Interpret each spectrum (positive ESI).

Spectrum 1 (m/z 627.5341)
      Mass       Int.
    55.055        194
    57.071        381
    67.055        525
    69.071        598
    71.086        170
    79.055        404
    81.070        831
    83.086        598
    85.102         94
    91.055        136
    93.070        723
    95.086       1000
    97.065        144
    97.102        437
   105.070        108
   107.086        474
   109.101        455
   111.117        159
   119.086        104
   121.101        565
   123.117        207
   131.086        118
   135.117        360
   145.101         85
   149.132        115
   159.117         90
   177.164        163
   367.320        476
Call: C41H71O4+; most likely C41H72O5 as [M+H-H2O]+. No structure assigned. Class: Glycerolipids. (p = 0.86). Observed at 1361 s.
Assigned peaks: m/z 177.164 C13H21+ | m/z 159.117 C12H15+ | m/z 149.132 C11H17+ | m/z 145.101 C11H13+ | m/z 135.117 C10H15+ | m/z 131.086 C10H11+ | m/z 123.117 C9H15+ | m/z 121.101 C9H13+ | m/z 119.086 C9H11+ | m/z 111.117 C8H15+ | m/z 109.101 C8H13+ | m/z 107.086 C8H11+ | m/z 105.070 C8H9+ | m/z 97.102 C7H13+ | m/z 97.065 C6H9O+ | m/z 95.086 C7H11+ | m/z 93.070 C7H9+ | m/z 91.055 C7H7+ | m/z 85.102 C6H13+ | m/z 83.086 C6H11+ | m/z 81.070 C6H9+ | m/z 79.055 C6H7+ | m/z 71.086 C5H11+ | m/z 69.071 C5H9+ | m/z 67.055 C5H7+ | m/z 57.071 C4H9+ | m/z 55.055 C4H7+

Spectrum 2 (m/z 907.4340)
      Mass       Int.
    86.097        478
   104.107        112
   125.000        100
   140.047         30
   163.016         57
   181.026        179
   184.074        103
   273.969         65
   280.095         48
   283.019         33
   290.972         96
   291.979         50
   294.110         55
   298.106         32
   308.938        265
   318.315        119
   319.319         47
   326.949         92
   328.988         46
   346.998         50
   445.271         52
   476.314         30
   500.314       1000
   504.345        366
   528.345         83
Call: Fragments with one fitting formula: 104.107 C5H14NO+, 86.097 C5H12N+. No confident formula. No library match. Observed at 1325 s.

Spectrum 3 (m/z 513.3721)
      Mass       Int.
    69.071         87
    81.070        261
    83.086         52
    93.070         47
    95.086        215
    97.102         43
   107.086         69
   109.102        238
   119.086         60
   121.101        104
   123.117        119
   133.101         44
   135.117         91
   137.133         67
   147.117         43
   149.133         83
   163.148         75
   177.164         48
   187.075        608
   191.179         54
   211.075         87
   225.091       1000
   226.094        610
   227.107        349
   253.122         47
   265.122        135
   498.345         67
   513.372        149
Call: Tentatively CC(C)=CCCC(C)=CCCC(C)=CCCC(C)=CCCC(C)=CCC1=C(C)C(=O)c2ccccc2C1=O or a related isomer (C36H48O2, [M+H]+). Class: Prenol lipids. (p = 0.52). Observed at 1351 s.
Structure candidates for C36H48O2 [M+H]+, most likely first: CC(C)=CCCC(C)=CCCC(C)=CCCC(C)=CCCC(C)=CCC1=C(C)C(=O)c2ccccc2C1=O (29%) | not listed (71%)
Assigned peaks: m/z 513.372 precursor | m/z 227.107 C15H15O2+ | m/z 225.091 C15H13O2+ | m/z 211.075 C14H11O2+ | m/z 191.179 C14H23+ | m/z 187.075 C12H11O2+ | m/z 177.164 C13H21+ | m/z 163.148 C12H19+ | m/z 149.133 C11H17+ | m/z 147.117 C11H15+ | m/z 137.133 C10H17+ | m/z 135.117 C10H15+ | m/z 133.101 C10H13+ | m/z 123.117 C9H15+ | m/z 121.101 C9H13+ | m/z 119.086 C9H11+ | m/z 109.102 C8H13+ | m/z 107.086 C8H11+ | m/z 97.102 C7H13+ | m/z 95.086 C7H11+ | m/z 93.070 C7H9+ | m/z 83.086 C6H11+ | m/z 81.070 C6H9+ | m/z 69.071 C5H9+

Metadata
Species named by the depositors: Bathymodiolus antarcticus|1684310
MS platform: Q Exactive
Preparation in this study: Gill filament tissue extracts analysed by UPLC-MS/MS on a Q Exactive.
Study design: Spatial metabolomics of deep-sea mussel gill tissue hosting intracellular symbiotic bacteria. The UPLC-MS/MS assay profiles gill filament extracts from several Bathymodiolus and related mussel species, alongside blanks.
Material: gill filament
Data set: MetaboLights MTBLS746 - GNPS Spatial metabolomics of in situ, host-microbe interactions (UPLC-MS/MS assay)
